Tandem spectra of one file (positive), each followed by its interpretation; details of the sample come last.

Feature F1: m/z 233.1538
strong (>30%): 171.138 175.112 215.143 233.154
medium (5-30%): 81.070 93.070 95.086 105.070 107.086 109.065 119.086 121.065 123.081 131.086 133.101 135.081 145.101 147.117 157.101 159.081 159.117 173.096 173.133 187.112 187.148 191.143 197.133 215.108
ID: Composition C15H21O2+; not identified further. RT = 522 s.
Fragment ions: 81.070: C6H9+ (C9H12O2 lost) | 93.070: C7H9+ (C8H12O2 lost) | 95.086: C7H11+ (C8H10O2 lost) | 105.070: C8H9+ (C7H12O2 lost) | 107.086: C8H11+ (C7H10O2 lost) | 109.065: C7H9O+ (C8H12O lost) | 119.086: C9H11+ (C6H10O2 lost) | 121.065: C8H9O+ (C7H12O lost) | 131.086: C10H11+ (C5H10O2 lost) | 145.101: C11H13+ (C4H8O2 lost) | 147.117: C11H15+ (C4H6O2 lost) | 157.101: C12H13+ (C3H8O2 lost) | 159.081: C11H11O+ (C4H10O lost) | 159.117: C12H15+ (C3H6O2 lost) | 173.096: C12H13O+ (C3H8O lost) | 173.133: C13H17+ (C2H4O2 lost) | 175.112: C12H15O+ (C3H6O lost) | 187.112: C13H15O+ (C2H6O lost) | 187.148: C14H19+ (CH2O2 lost) | 191.143: C13H19O+ (C2H2O lost) | 197.133: C15H17+ (2 H2O lost) | 215.143: C15H19O+ (H2O lost) | 233.154: precursor

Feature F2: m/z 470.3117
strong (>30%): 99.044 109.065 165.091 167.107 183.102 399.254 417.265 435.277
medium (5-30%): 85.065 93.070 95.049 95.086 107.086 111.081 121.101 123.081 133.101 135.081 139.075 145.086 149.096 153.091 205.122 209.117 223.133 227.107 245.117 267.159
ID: C25H44NO7+; most likely C25H40O7 as [M+NH4]+. No structure assigned. RT = 523 s.
Fragment ions: 85.065: C5H9O+ | 93.070: C7H9+ | 95.049: C6H7O+ | 95.086: C7H11+ | 99.044: C5H7O2+ | 107.086: C8H11+ | 109.065: C7H9O+ | 111.081: C7H11O+ | 139.075: C8H11O2+ | 145.086: C7H13O3+ | 153.091: C9H13O2+ | 183.102: C10H15O3+ | 205.122: C13H17O2+ | 209.117: C12H17O3+ | 223.133: C13H19O3+ | 227.107: C15H15O2+ | 245.117: C15H17O3+ | 267.159: C15H23O4+ | 399.254: C25H35O4+ (H9NO3 lost)

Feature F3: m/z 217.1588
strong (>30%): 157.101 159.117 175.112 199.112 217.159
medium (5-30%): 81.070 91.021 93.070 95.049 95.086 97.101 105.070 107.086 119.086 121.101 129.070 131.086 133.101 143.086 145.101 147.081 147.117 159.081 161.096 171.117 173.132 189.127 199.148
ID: Composition C15H21O+; not identified further. RT = 525 s.
Fragment ions: 81.070: C6H9+ (C9H12O lost) | 93.070: C7H9+ (C8H12O lost) | 95.049: C6H7O+ (C9H14 lost) | 95.086: C7H11+ (C8H10O lost) | 97.101: C7H13+ (C8H8O lost) | 105.070: C8H9+ (C7H12O lost) | 107.086: C8H11+ (C7H10O lost) | 119.086: C9H11+ (C6H10O lost) | 129.070: C10H9+ (C5H12O lost) | 131.086: C10H11+ (C5H10O lost) | 143.086: C11H11+ (C4H10O lost) | 145.101: C11H13+ (C4H8O lost) | 147.081: C10H11O+ (C5H10 lost) | 147.117: C11H15+ (C4H6O lost) | 157.101: C12H13+ (C3H8O lost) | 159.081: C11H11O+ (C4H10 lost) | 159.117: C12H15+ (C3H6O lost) | 161.096: C11H13O+ (C4H8 lost) | 171.117: C13H15+ (C2H6O lost) | 173.132: C13H17+ (C2H4O lost) | 175.112: C12H15O+ (C3H6 lost) | 189.127: C13H17O+ (C2H4 lost) | 199.148: C15H19+ (H2O lost) | 217.159: precursor

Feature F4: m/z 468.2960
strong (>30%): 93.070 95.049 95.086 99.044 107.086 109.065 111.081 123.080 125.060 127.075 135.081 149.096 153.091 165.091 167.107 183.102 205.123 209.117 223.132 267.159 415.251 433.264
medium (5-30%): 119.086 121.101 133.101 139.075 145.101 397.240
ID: C25H42NO7+; most likely C25H38O7 as [M+NH4]+. No structure assigned. RT = 525 s.
Fragment ions: 93.070: C7H9+ | 95.049: C6H7O+ | 95.086: C7H11+ | 99.044: C5H7O2+ | 107.086: C8H11+ | 109.065: C7H9O+ | 111.081: C7H11O+ | 119.086: C9H11+ | 127.075: C7H11O2+ | 139.075: C8H11O2+ | 145.101: C11H13+ | 153.091: C9H13O2+ | 183.102: C10H15O3+ | 205.123: C13H17O2+ | 209.117: C12H17O3+ | 223.132: C13H19O3+ | 267.159: C15H23O4+

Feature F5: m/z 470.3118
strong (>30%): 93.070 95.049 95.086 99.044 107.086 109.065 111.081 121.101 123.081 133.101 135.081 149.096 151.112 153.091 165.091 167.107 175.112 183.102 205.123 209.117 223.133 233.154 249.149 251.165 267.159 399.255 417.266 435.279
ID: C25H44NO7+; most likely C25H40O7 as [M+NH4]+. No structure assigned. RT = 529 s.
Fragment ions: 93.070: C7H9+ | 95.049: C6H7O+ | 95.086: C7H11+ | 99.044: C5H7O2+ | 107.086: C8H11+ | 109.065: C7H9O+ | 111.081: C7H11O+ | 151.112: C10H15O+ | 153.091: C9H13O2+ | 175.112: C12H15O+ | 183.102: C10H15O3+ | 205.123: C13H17O2+ | 209.117: C12H17O3+ | 223.133: C13H19O3+ | 233.154: C15H21O2+ | 249.149: C15H21O3+ | 251.165: C15H23O3+ | 267.159: C15H23O4+ | 399.255: C25H35O4+ (H9NO3 lost)

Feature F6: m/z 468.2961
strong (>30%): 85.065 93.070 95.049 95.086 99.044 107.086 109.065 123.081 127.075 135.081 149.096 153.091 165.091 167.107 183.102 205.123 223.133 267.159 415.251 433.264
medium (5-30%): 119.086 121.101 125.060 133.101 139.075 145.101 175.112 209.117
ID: C25H42NO7+; most likely C25H38O7 as [M+NH4]+. No structure assigned. RT = 532 s.
Fragment ions: 85.065: C5H9O+ | 93.070: C7H9+ | 95.049: C6H7O+ | 95.086: C7H11+ | 99.044: C5H7O2+ | 107.086: C8H11+ | 109.065: C7H9O+ | 119.086: C9H11+ | 127.075: C7H11O2+ | 139.075: C8H11O2+ | 145.101: C11H13+ | 153.091: C9H13O2+ | 175.112: C12H15O+ | 183.102: C10H15O3+ | 205.123: C13H17O2+ | 209.117: C12H17O3+ | 223.133: C13H19O3+ | 267.159: C15H23O4+

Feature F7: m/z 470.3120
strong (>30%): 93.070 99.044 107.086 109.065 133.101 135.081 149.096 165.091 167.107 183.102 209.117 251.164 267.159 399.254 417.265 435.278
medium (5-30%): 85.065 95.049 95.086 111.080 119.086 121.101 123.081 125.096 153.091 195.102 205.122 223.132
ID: C25H44NO7+; most likely C25H40O7 as [M+NH4]+. No structure assigned. RT = 535 s.
Fragment ions: 85.065: C5H9O+ | 93.070: C7H9+ | 95.049: C6H7O+ | 95.086: C7H11+ | 99.044: C5H7O2+ | 107.086: C8H11+ | 109.065: C7H9O+ | 111.080: C7H11O+ | 119.086: C9H11+ | 125.096: C8H13O+ | 153.091: C9H13O2+ | 183.102: C10H15O3+ | 195.102: C11H15O3+ | 205.122: C13H17O2+ | 209.117: C12H17O3+ | 223.132: C13H19O3+ | 251.164: C15H23O3+ | 267.159: C15H23O4+ | 399.254: C25H35O4+ (H9NO3 lost)

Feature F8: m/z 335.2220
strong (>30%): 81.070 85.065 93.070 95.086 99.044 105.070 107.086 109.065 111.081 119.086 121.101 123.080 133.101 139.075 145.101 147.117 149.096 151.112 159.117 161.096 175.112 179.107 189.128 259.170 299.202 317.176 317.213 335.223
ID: Composition C20H31O4+; not identified further. RT = 535 s.
Fragment ions: 81.070: C6H9+ | 85.065: C5H9O+ | 93.070: C7H9+ | 95.086: C7H11+ | 99.044: C5H7O2+ | 105.070: C8H9+ | 107.086: C8H11+ | 109.065: C7H9O+ | 111.081: C7H11O+ | 119.086: C9H11+ | 139.075: C8H11O2+ (C12H20O2 lost) | 145.101: C11H13+ (C9H18O4 lost) | 147.117: C11H15+ (C9H16O4 lost) | 151.112: C10H15O+ (C10H16O3 lost) | 159.117: C12H15+ (C8H16O4 lost) | 161.096: C11H13O+ (C9H18O3 lost) | 175.112: C12H15O+ (C8H16O3 lost) | 179.107: C11H15O2+ (C9H16O2 lost) | 189.128: C13H17O+ (C7H14O3 lost) | 259.170: C17H23O2+ (C3H8O2 lost) | 335.223: precursor

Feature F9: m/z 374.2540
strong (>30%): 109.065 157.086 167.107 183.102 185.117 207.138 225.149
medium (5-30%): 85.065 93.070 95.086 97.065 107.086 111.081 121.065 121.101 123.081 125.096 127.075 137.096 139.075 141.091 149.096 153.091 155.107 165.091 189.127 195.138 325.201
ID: C19H36NO6+; most likely C19H32O6 as [M+NH4]+. No structure assigned. RT = 535 s.
Fragment ions: 85.065: C5H9O+ | 93.070: C7H9+ | 95.086: C7H11+ | 97.065: C6H9O+ | 107.086: C8H11+ | 109.065: C7H9O+ | 111.081: C7H11O+ | 121.065: C8H9O+ | 125.096: C8H13O+ | 127.075: C7H11O2+ | 137.096: C9H13O+ | 139.075: C8H11O2+ | 141.091: C8H13O2+ | 153.091: C9H13O2+ | 155.107: C9H15O2+ | 157.086: C8H13O3+ | 183.102: C10H15O3+ (C9H21NO3 lost) | 185.117: C10H17O3+ (C9H19NO3 lost) | 189.127: C13H17O+ (C6H19NO5 lost) | 195.138: C12H19O2+ (C7H17NO4 lost) | 225.149: C13H21O3+ (C6H15NO3 lost) | 325.201: C18H29O5+ (CH7NO lost)

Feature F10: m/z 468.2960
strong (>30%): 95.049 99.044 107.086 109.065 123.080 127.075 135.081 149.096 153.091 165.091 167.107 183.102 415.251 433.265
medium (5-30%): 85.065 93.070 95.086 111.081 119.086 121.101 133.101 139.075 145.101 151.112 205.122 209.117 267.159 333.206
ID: C25H42NO7+; most likely C25H38O7 as [M+NH4]+. No structure assigned. RT = 537 s.
Fragment ions: 85.065: C5H9O+ | 93.070: C7H9+ | 95.049: C6H7O+ | 95.086: C7H11+ | 99.044: C5H7O2+ | 107.086: C8H11+ | 109.065: C7H9O+ | 111.081: C7H11O+ | 119.086: C9H11+ | 127.075: C7H11O2+ | 139.075: C8H11O2+ | 145.101: C11H13+ | 151.112: C10H15O+ | 153.091: C9H13O2+ | 183.102: C10H15O3+ | 205.122: C13H17O2+ | 209.117: C12H17O3+ | 267.159: C15H23O4+ | 333.206: C20H29O4+ (C5H13NO3 lost)

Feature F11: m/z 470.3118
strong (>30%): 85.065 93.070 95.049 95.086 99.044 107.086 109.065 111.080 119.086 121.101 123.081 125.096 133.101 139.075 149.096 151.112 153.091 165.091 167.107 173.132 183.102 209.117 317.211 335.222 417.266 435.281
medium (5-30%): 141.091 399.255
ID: C25H44NO7+; most likely C25H40O7 as [M+NH4]+. No structure assigned. RT = 549 s.
Fragment ions: 85.065: C5H9O+ | 93.070: C7H9+ | 95.049: C6H7O+ | 95.086: C7H11+ | 99.044: C5H7O2+ | 107.086: C8H11+ | 109.065: C7H9O+ | 111.080: C7H11O+ | 119.086: C9H11+ | 125.096: C8H13O+ | 139.075: C8H11O2+ | 141.091: C8H13O2+ | 151.112: C10H15O+ | 153.091: C9H13O2+ | 173.132: C13H17+ | 183.102: C10H15O3+ | 209.117: C12H17O3+ | 335.222: C20H31O4+ (C5H13NO3 lost)

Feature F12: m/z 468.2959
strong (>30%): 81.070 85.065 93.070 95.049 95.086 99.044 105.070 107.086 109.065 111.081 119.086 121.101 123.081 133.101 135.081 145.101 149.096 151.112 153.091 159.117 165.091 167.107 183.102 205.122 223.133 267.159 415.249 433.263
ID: C25H42NO7+; most likely C25H38O7 as [M+NH4]+. No structure assigned. RT = 552 s.
Fragment ions: 81.070: C6H9+ | 85.065: C5H9O+ | 93.070: C7H9+ | 95.049: C6H7O+ | 95.086: C7H11+ | 99.044: C5H7O2+ | 105.070: C8H9+ | 107.086: C8H11+ | 109.065: C7H9O+ | 111.081: C7H11O+ | 119.086: C9H11+ | 145.101: C11H13+ | 151.112: C10H15O+ | 153.091: C9H13O2+ | 159.117: C12H15+ | 183.102: C10H15O3+ | 205.122: C13H17O2+ | 223.133: C13H19O3+ | 267.159: C15H23O4+ | 415.249: C25H35O5+ (2 H2O + NH3 lost)

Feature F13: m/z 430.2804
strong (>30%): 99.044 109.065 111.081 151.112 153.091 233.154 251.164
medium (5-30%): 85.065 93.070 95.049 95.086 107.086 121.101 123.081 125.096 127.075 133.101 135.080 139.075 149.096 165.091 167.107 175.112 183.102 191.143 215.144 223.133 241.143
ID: C22H40NO7+; most likely C22H36O7 as [M+NH4]+. No structure assigned. RT = 555 s.
Fragment ions: 85.065: C5H9O+ | 93.070: C7H9+ | 95.049: C6H7O+ | 95.086: C7H11+ | 99.044: C5H7O2+ | 107.086: C8H11+ | 109.065: C7H9O+ | 111.081: C7H11O+ | 125.096: C8H13O+ | 127.075: C7H11O2+ | 139.075: C8H11O2+ | 151.112: C10H15O+ | 153.091: C9H13O2+ | 175.112: C12H15O+ | 183.102: C10H15O3+ | 191.143: C13H19O+ | 215.144: C15H19O+ | 223.133: C13H19O3+ | 233.154: C15H21O2+ (C7H19NO5 lost) | 241.143: C13H21O4+ (C9H19NO3 lost) | 251.164: C15H23O3+ (C7H17NO4 lost)

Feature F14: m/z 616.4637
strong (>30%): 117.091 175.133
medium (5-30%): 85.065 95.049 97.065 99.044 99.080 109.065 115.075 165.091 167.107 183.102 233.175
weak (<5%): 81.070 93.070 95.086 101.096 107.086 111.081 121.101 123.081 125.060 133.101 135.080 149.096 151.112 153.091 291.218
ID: [M+NH4]+ of C30H62O11; best candidate, uncertain: PPG (10), CC(O)COC(C)COC(C)COC(C)COC(C)COC(C)COC(C)COC(C)COC(C)COC(C)CO. RT = 559 s.
Fragment ions: 81.070: C6H9+ | 85.065: C5H9O+ | 93.070: C7H9+ | 95.049: C6H7O+ | 97.065: C6H9O+ | 99.044: C5H7O2+ | 99.080: C6H11O+ | 101.096: C6H13O+ | 107.086: C8H11+ | 109.065: C7H9O+ | 111.081: C7H11O+ | 115.075: C6H11O2+ | 117.091: C6H13O2+ | 153.091: C9H13O2+ | 175.133: C9H19O3+ | 183.102: C10H15O3+ | 233.175: C12H25O4+
Structure candidates for C30H62O11 [M+NH4]+, most likely first: PPG (10), CC(O)COC(C)COC(C)COC(C)COC(C)COC(C)COC(C)COC(C)COC(C)COC(C)CO: 66% | CC(O)COC(C)COC(C)COC(C)COC(C)COCC(C)OCC(C)OCC(C)OCC(C)OCC(C)O: 7% | none of these: 27%

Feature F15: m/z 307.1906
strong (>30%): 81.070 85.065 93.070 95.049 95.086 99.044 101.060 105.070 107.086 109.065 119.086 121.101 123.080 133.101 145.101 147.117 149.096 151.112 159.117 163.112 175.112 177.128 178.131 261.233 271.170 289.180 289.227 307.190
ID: Composition C18H27O4+; not identified further. RT = 560 s.
Fragment ions: 81.070: C6H9+ | 85.065: C5H9O+ | 93.070: C7H9+ | 95.049: C6H7O+ | 95.086: C7H11+ | 99.044: C5H7O2+ | 101.060: C5H9O2+ | 105.070: C8H9+ | 107.086: C8H11+ | 109.065: C7H9O+ (C11H18O3 lost) | 119.086: C9H11+ (C9H16O4 lost) | 145.101: C11H13+ (C7H14O4 lost) | 147.117: C11H15+ (C7H12O4 lost) | 151.112: C10H15O+ (C8H12O3 lost) | 159.117: C12H15+ (C6H12O4 lost) | 163.112: C11H15O+ (C7H12O3 lost) | 175.112: C12H15O+ (C6H12O3 lost) | 177.128: C12H17O+ (C6H10O3 lost) | 271.170: C18H23O2+ (2 H2O lost) | 289.180: C18H25O3+ (H2O lost) | 307.190: precursor

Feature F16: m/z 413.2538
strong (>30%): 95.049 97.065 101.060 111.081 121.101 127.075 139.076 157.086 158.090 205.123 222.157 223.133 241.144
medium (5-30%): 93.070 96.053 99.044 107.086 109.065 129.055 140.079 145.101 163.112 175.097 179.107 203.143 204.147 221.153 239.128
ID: C22H37O7+; most likely C22H36O7 as [M+H]+. No structure assigned. RT = 560 s.
Fragment ions: 93.070: C7H9+ | 95.049: C6H7O+ | 97.065: C6H9O+ | 99.044: C5H7O2+ | 101.060: C5H9O2+ | 107.086: C8H11+ | 109.065: C7H9O+ | 111.081: C7H11O+ | 127.075: C7H11O2+ | 129.055: C6H9O3+ | 139.076: C8H11O2+ | 145.101: C11H13+ | 157.086: C8H13O3+ | 163.112: C11H15O+ | 175.097: C8H15O4+ | 179.107: C11H15O2+ | 203.143: C14H19O+ | 205.123: C13H17O2+ | 221.153: C14H21O2+ (C8H16O5 lost) | 223.133: C13H19O3+ (C9H18O4 lost) | 239.128: C13H19O4+ (C9H18O3 lost) | 241.144: C13H21O4+ (C9H16O3 lost)

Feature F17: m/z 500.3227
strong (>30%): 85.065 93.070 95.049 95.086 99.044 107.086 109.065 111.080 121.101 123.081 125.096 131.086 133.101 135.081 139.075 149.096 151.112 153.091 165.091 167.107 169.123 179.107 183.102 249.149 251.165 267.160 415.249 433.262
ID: C26H46NO8+; most likely C26H42O8 as [M+NH4]+. No structure assigned. RT = 560 s.
Fragment ions: 85.065: C5H9O+ | 93.070: C7H9+ | 95.049: C6H7O+ | 95.086: C7H11+ | 99.044: C5H7O2+ | 107.086: C8H11+ | 109.065: C7H9O+ | 111.080: C7H11O+ | 125.096: C8H13O+ | 131.086: C10H11+ | 139.075: C8H11O2+ | 151.112: C10H15O+ | 153.091: C9H13O2+ | 169.123: C10H17O2+ | 179.107: C11H15O2+ | 183.102: C10H15O3+ | 249.149: C15H21O3+ | 251.165: C15H23O3+ | 267.160: C15H23O4+ | 415.249: C25H35O5+ (CH11NO3 lost)

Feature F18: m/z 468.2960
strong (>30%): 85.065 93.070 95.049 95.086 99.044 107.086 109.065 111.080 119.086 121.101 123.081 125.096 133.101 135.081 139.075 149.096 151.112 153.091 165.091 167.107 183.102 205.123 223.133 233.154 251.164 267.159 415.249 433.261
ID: C25H42NO7+; most likely C25H38O7 as [M+NH4]+. No structure assigned. RT = 565 s.
Fragment ions: 85.065: C5H9O+ | 93.070: C7H9+ | 95.049: C6H7O+ | 95.086: C7H11+ | 99.044: C5H7O2+ | 107.086: C8H11+ | 109.065: C7H9O+ | 111.080: C7H11O+ | 119.086: C9H11+ | 125.096: C8H13O+ | 139.075: C8H11O2+ | 151.112: C10H15O+ | 153.091: C9H13O2+ | 183.102: C10H15O3+ | 205.123: C13H17O2+ | 223.133: C13H19O3+ | 233.154: C15H21O2+ | 251.164: C15H23O3+ | 267.159: C15H23O4+ | 415.249: C25H35O5+ (2 H2O + NH3 lost)

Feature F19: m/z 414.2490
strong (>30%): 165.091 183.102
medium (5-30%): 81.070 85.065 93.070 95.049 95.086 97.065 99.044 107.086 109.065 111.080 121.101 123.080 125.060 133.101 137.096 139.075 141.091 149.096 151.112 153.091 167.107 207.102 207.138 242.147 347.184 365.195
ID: C21H36NO7+; most likely C21H32O7 as [M+NH4]+. No structure assigned. RT = 566 s.
Fragment ions: 81.070: C6H9+ | 85.065: C5H9O+ | 93.070: C7H9+ | 95.049: C6H7O+ | 95.086: C7H11+ | 97.065: C6H9O+ | 99.044: C5H7O2+ | 107.086: C8H11+ | 109.065: C7H9O+ | 111.080: C7H11O+ | 137.096: C9H13O+ | 139.075: C8H11O2+ | 141.091: C8H13O2+ | 151.112: C10H15O+ | 153.091: C9H13O2+ | 183.102: C10H15O3+ | 207.102: C12H15O3+ | 207.138: C13H19O2+

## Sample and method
Source given for the study: environmental samples
Acquired on: Q Exactive
Study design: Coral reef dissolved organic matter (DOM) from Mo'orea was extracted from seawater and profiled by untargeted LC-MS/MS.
Method: Q Exactive LC-MS/MS, PPL extract
Material: seawater DOM (PPL extract)
Setting: coral reef, Mo'orea
Dataset: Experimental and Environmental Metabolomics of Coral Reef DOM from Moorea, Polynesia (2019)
